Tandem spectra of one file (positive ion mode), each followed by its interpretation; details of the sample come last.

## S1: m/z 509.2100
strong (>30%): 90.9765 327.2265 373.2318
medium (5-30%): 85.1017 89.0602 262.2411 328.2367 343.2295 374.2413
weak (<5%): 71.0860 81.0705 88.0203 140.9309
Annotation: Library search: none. No confident formula. Low-mass fragments fit 89.0602 C4H9O2+, 85.1017 C6H13+. Retention time: 386 s.

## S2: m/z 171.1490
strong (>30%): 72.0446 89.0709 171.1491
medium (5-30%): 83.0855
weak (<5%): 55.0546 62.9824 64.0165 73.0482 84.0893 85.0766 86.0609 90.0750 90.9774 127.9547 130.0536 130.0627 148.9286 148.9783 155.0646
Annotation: Likely formula C9H18N2O ([M+H]+, ion C9H19N2O+). Retention time: 387 s.
Ranked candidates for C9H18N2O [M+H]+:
  3-Cyclohexyl-1,1-dimethylurea, CN(C)C(=O)NC1CCCCC1, p=0.28
  something else, p=0.72

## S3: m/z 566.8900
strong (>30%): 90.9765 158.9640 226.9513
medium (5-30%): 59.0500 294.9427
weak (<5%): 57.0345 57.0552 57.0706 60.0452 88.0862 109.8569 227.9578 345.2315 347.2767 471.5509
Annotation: Reads as inorganic or metal-containing ion. Retention time: 387 s.

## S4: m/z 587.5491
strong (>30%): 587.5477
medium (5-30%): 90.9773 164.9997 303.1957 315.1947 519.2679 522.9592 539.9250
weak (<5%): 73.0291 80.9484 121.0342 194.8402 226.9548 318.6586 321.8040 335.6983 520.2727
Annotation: The ion is C36H72N2NaO2+. Another ion of the same compound would help confirm this. Retention time: 388 s.

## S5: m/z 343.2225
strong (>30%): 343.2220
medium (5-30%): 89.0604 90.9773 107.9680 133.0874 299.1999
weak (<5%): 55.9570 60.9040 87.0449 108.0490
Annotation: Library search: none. No confident formula. Low-mass fragments fit 89.0604 C4H9O2+, 87.0449 C4H7O2+. Often a marker: 89.0604 (polyethylene glycol unit); isomers are possible. Retention time: 392 s.

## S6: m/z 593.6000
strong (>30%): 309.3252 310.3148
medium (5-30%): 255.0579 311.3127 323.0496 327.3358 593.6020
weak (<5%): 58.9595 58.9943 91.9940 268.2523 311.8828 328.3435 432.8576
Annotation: The ion is C38H77N2O2+. This scan alone may not settle the call. Some main peaks are unassigned, so the spectrum may be mixed. Retention time: 392 s.

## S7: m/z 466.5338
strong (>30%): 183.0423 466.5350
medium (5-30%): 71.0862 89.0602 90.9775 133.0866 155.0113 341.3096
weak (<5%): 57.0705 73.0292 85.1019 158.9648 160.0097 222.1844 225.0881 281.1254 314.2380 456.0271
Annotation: Best ion formula, uncertain: C32H68N+. Retention time: 396 s.

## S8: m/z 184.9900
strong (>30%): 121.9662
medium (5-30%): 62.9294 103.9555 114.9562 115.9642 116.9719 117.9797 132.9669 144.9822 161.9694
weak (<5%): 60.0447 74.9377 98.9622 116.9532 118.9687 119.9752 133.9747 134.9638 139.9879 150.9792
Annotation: Reads as inorganic or metal-containing ion. Retention time: 396 s.

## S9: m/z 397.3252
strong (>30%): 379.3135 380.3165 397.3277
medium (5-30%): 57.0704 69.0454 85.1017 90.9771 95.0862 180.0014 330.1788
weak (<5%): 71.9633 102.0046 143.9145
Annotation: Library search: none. No confident formula. Neutral losses: H2O to 379.3135. Low-mass fragments fit 95.0862 C7H11+, 85.1017 C6H13+, 69.0454 C3H5N2+, 57.0704 C4H9+. Retention time: 396 s.

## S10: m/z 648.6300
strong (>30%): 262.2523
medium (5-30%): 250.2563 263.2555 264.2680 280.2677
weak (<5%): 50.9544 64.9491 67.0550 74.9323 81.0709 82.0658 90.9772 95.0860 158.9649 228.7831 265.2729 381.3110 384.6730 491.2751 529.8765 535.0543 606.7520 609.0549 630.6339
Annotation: Likely formula C42H81NO3 ([M+H]+, ion C42H82NO3+). Class: Sphingolipids. This scan alone may not settle the call. Retention time: 399 s.

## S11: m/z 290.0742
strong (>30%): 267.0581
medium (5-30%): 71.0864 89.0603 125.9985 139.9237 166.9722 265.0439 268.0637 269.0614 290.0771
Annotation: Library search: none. No confident formula. Low-mass fragments fit 89.0603 C4H9O2+, 71.0864 C5H11+. Retention time: 399 s.

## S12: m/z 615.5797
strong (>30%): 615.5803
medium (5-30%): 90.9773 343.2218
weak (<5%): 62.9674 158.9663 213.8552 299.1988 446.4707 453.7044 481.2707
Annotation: The ion is C38H76N2NaO2+. Another ion of the same compound would help confirm this. Retention time: 399 s.

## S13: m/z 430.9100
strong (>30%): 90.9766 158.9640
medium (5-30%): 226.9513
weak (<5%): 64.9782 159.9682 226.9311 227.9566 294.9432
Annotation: Reads as inorganic or metal-containing ion. Retention time: 400 s.

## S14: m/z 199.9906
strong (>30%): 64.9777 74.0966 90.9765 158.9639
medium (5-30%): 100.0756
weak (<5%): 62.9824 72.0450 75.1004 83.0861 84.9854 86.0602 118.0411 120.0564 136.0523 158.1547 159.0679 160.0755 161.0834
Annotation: Reads as inorganic or metal-containing ion. Retention time: 401 s.

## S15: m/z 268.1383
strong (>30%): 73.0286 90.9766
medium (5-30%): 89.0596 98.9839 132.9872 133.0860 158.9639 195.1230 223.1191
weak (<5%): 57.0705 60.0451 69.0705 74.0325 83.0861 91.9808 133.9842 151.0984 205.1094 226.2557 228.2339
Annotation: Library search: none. No confident formula. Low-mass fragments fit 89.0596 C4H9O2+, 73.0286 C3H5O2+. Retention time: 401 s.

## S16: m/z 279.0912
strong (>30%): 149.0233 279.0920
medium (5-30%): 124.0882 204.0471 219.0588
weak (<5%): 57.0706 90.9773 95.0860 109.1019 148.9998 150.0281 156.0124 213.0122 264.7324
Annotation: Best ion formula, uncertain: C18H16OP+. Some main peaks are unassigned, so the spectrum may be mixed. Retention time: 402 s.

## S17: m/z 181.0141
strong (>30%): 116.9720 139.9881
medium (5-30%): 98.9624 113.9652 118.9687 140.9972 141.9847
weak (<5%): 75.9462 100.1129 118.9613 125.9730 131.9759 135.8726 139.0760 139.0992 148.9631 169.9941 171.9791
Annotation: Reads as inorganic or metal-containing ion. Retention time: 404 s.

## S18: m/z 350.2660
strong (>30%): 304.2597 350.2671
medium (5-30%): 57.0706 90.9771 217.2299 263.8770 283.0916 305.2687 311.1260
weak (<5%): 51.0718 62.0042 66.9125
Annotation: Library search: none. No confident formula. Neutral losses: CH2O2 to 304.2597. Low-mass fragments fit 57.0706 C4H9+. Retention time: 405 s.

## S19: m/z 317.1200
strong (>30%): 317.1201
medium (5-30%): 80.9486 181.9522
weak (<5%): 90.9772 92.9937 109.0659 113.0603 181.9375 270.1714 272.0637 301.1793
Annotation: Best ion formula, uncertain: C12H22NaO8+. Another ion of the same compound would help confirm this. Retention time: 405 s.

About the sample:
Organism or sample type: Homo sapiens
Mass spectrometer: Q Exactive
Preparation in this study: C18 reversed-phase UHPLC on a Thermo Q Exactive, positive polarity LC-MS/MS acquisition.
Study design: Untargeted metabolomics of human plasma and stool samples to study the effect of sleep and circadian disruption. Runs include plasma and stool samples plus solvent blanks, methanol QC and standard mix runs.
Material: feces
Method: C18 RP-UHPLC, positive mode, Q Exactive
Project: ONR HumanStudy
Tags: Sleep
